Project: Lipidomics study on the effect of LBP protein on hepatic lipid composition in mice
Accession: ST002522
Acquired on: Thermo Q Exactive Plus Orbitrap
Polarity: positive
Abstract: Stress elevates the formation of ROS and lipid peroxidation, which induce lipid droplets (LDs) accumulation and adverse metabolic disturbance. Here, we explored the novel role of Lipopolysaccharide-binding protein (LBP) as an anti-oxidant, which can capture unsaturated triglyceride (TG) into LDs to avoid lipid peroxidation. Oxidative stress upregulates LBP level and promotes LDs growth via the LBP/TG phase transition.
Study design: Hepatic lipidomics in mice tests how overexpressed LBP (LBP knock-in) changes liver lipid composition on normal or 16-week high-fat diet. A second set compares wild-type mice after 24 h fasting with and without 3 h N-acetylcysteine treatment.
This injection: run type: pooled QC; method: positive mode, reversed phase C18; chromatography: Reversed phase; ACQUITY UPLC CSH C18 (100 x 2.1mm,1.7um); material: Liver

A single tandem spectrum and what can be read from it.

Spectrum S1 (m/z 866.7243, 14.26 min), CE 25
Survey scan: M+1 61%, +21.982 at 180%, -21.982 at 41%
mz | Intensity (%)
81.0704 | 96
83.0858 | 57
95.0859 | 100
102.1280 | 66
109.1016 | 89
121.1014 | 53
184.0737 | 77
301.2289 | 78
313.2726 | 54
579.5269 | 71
Low-mass fragments fit 121.1014 C9H13+, 109.1016 C8H13+, 102.1280 C6H16N+, 95.0859 C7H11+, 83.0858 C6H11+, 81.0704 C6H9+.
